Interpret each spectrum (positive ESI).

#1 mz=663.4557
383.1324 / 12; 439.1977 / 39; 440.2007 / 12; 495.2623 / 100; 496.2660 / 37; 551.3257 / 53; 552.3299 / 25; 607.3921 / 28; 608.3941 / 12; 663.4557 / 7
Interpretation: The ion is C42H64O4P+. A better scan would help confirm this. RT 502 s.

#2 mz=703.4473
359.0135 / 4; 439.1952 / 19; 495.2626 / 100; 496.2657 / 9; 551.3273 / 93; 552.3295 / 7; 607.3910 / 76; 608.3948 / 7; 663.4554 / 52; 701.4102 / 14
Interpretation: Ion formula probably C42H65NaO5P+. RT 511 s.
Peak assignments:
  663.4554 = C42H64O4P+ (HNaO lost)
  607.3910 = C38H56O4P+ (C4H9NaO lost)
  495.2626 = C28H41NaO4P+

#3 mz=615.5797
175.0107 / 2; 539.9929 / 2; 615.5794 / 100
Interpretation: Likely inorganic or metal-containing ion. A better scan would help confirm this. RT 536 s.

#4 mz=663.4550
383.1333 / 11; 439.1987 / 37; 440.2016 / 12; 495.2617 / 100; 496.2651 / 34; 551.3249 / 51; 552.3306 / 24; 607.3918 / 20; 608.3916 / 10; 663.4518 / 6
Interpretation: The ion is C42H64O4P+. A better scan would help confirm this. RT 500 s.

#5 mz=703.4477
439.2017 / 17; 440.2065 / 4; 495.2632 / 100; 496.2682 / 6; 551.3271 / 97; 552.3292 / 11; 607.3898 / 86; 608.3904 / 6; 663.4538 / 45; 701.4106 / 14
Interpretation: Ion formula probably C42H65NaO5P+. RT 509 s.
Peak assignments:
  663.4538 = C42H64O4P+ (HNaO lost)
  495.2632 = C28H41NaO4P+

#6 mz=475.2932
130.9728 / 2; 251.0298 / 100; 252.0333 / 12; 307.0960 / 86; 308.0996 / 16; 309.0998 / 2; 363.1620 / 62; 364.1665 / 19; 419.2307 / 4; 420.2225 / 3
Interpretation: Ion formula probably C26H35N8O+. Another ion of the same compound would help confirm this. Much of the strong signal is not assigned to this ion. RT 344 s.

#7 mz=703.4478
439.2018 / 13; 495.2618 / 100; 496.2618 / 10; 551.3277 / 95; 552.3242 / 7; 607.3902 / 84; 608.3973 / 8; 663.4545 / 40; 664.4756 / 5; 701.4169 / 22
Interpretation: Ion formula probably C42H65NaO5P+. RT 506 s.
Peak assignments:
  663.4545 = C42H64O4P+ (HNaO lost)
  495.2618 = C28H41NaO4P+

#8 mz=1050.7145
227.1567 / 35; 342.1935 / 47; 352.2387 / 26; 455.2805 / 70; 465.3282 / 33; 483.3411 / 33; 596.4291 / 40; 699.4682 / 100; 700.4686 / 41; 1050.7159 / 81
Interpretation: No confident formula. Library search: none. RT 389 s.

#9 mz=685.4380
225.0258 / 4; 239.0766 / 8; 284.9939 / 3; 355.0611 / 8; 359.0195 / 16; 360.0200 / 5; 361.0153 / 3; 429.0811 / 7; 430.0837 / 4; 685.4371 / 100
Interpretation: Ion formula probably C42H63NaO4P+. Another ion of the same compound would help confirm this. RT 531 s.

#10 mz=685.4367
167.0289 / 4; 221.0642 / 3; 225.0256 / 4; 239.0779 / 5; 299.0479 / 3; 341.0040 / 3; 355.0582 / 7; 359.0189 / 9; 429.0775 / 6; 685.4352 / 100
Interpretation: The ion is C42H63NaO4P+. Another ion of the same compound would help confirm this. RT 533 s.

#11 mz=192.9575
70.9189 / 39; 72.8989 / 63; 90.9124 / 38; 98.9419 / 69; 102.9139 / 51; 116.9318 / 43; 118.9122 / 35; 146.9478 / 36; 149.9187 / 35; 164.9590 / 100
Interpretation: Likely inorganic or metal-containing ion. RT 569 s.

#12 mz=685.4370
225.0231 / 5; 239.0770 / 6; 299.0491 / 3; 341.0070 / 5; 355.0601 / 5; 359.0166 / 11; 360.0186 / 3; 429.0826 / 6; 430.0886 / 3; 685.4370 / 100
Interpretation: The ion is C42H63NaO4P+. Another ion of the same compound would help confirm this. RT 534 s.

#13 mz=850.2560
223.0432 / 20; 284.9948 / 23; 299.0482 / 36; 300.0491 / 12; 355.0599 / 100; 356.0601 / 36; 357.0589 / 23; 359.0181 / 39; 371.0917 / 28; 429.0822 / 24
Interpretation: Ion formula probably C42H44NO18+. Another ion of the same compound would help confirm this. RT 459 s.
Peak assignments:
  429.0822 = C21H17O10+
  371.0917 = C23H15O5+
  356.0601 = C14H14NO10+

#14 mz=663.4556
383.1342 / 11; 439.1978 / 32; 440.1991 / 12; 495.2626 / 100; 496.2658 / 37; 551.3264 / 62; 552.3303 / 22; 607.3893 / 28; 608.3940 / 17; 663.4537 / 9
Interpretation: The ion is C42H64O4P+. A better scan would help confirm this. RT 497 s.

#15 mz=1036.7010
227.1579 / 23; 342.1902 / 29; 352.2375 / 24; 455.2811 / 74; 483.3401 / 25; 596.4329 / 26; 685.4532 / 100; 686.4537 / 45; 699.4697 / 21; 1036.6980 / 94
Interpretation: No confident formula. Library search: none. RT 380 s.

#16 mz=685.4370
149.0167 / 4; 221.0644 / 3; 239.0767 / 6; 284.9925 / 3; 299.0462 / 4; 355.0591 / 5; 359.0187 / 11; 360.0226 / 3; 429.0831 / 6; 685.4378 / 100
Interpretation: Ion formula probably C42H63NaO4P+. Another ion of the same compound would help confirm this. RT 536 s.

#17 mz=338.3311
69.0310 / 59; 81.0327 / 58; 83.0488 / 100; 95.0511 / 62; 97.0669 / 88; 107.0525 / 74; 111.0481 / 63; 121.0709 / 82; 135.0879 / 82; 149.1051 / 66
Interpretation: Fragments with one fitting formula: 83.0488 C5H7O+. No confident formula. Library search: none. RT 409 s.

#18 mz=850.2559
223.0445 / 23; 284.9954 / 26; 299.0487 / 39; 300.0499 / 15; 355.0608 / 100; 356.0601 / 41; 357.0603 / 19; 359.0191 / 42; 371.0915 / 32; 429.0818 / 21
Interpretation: Ion formula probably C42H44NO18+. Another ion of the same compound would help confirm this. RT 457 s.
Peak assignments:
  429.0818 = C21H17O10+
  371.0915 = C23H15O5+
  357.0603 = C18H13O8+
  356.0601 = C14H14NO10+
  284.9954 = C6H7NO12+•
  223.0445 = C7H11O8+

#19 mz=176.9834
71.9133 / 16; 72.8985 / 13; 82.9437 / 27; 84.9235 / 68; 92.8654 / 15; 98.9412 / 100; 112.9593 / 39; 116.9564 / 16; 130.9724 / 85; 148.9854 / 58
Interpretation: Likely inorganic or metal-containing ion. RT 572 s.

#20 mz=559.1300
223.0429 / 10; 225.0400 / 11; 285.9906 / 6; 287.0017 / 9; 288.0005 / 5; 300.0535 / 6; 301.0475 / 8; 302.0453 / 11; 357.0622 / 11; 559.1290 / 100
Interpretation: Ion formula probably C26H25ClN6NaO3S+. A better scan would help confirm this. RT 374 s.
Peak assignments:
  559.1290 = C26H25ClN6NaO3S+ (precursor)
  223.0429 = C11H11O3S+
Ranked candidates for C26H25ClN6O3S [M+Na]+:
  N#CCCN(C1CCCC1)S(=O)(=O)c1ccc(Nc2ncc3c(n2)-c2ccc(Cl)cc2NC(=O)C3)cc1 8%
  [C-]#[N+]CCN(C1CCCC1)S(=O)(=O)c1ccc(Nc2ncc3c(n2)-c2ccc(Cl)cc2NC(=O)C3)cc1 3%
  none of these 89%

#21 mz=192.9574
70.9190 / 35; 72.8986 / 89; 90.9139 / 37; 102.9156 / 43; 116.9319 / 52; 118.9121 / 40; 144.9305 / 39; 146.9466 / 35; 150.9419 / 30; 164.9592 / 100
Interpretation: Likely inorganic or metal-containing ion. RT 567 s.

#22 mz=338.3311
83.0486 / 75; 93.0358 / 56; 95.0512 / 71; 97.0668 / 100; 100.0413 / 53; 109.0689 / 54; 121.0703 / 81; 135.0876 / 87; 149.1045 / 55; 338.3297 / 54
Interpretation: No confident formula. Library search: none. RT 410 s.

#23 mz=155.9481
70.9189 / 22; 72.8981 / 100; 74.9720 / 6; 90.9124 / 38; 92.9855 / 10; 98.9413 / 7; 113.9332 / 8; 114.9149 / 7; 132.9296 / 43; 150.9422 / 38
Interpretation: Likely inorganic or metal-containing ion. RT 567 s.

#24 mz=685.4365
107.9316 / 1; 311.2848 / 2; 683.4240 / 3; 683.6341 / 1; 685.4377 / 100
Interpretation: The ion is C42H63NaO4P+. Another ion of the same compound would help confirm this. RT 494 s.

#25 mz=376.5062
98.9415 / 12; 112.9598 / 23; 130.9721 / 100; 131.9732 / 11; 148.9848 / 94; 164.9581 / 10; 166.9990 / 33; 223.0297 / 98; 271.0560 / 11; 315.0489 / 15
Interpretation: Likely inorganic or metal-containing ion. A better scan would help confirm this. RT 571 s.

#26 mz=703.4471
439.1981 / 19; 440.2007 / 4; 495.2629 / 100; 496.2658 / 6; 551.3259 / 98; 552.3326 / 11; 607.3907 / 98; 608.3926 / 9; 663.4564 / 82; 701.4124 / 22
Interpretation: Ion formula probably C42H65NaO5P+. RT 507 s.
Peak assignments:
  552.3326 = C32H50NaO4P+•
  551.3259 = C32H49NaO4P+
  495.2629 = C28H41NaO4P+

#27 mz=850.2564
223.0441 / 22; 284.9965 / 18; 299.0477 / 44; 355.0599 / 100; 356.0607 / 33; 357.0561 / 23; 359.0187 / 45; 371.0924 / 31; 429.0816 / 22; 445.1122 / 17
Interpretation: Ion formula probably C42H44NO18+. Another ion of the same compound would help confirm this. RT 461 s.
Peak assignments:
  445.1122 = C22H21O10+
  429.0816 = C21H17O10+
  371.0924 = C23H15O5+
  284.9965 = C6H7NO12+•
  223.0441 = C7H11O8+

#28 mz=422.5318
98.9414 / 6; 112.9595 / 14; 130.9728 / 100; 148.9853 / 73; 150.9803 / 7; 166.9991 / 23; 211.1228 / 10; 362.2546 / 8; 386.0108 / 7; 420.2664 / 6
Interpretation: Likely inorganic or metal-containing ion. RT 320 s.

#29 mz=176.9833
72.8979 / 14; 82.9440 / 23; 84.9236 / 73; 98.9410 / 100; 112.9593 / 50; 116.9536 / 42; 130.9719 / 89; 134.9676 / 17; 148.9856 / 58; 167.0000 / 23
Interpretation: Likely inorganic or metal-containing ion. RT 570 s.

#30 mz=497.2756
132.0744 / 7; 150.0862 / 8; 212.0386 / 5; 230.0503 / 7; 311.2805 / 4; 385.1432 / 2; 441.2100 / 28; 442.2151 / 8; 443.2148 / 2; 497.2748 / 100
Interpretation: Ion formula probably C26H34N8NaO+. A better scan would help confirm this. RT 341 s.

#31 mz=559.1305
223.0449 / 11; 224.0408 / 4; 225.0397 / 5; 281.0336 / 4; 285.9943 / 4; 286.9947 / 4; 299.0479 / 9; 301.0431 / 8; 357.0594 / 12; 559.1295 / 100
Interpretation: Ion formula probably C26H25ClN6NaO3S+. A better scan would help confirm this. RT 371 s.
Peak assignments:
  559.1295 = C26H25ClN6NaO3S+ (precursor)
  286.9947 = C10H5ClN4NaO3+
Ranked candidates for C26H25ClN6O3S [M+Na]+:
  N#CCCN(C1CCCC1)S(=O)(=O)c1ccc(Nc2ncc3c(n2)-c2ccc(Cl)cc2NC(=O)C3)cc1 8%
  [C-]#[N+]CCN(C1CCCC1)S(=O)(=O)c1ccc(Nc2ncc3c(n2)-c2ccc(Cl)cc2NC(=O)C3)cc1 3%
  none of these 89%

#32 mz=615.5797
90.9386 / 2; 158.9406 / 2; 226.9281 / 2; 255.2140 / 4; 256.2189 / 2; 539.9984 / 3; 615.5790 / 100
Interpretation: Ion formula probably C38H76N2NaO2+. A better scan would help confirm this. RT 532 s.

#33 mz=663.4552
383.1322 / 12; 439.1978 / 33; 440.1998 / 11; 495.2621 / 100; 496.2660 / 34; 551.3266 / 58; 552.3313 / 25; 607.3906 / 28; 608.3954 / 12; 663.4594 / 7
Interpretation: The ion is C42H64O4P+. A better scan would help confirm this. RT 499 s.

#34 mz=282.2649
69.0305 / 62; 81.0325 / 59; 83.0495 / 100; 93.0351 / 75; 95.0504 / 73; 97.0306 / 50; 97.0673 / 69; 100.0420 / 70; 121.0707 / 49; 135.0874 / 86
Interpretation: No confident formula. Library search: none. RT 361 s.

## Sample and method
Organism listed for the study: Skin microbe isolates
MS platform: impact HD
Run details: extract: SPE HLB, 100% MeOH elution; setting: human skin isolate; material: culture extract of skin isolate; medium: TSB
Study: Human Skin Microbiome Isolates
Keywords: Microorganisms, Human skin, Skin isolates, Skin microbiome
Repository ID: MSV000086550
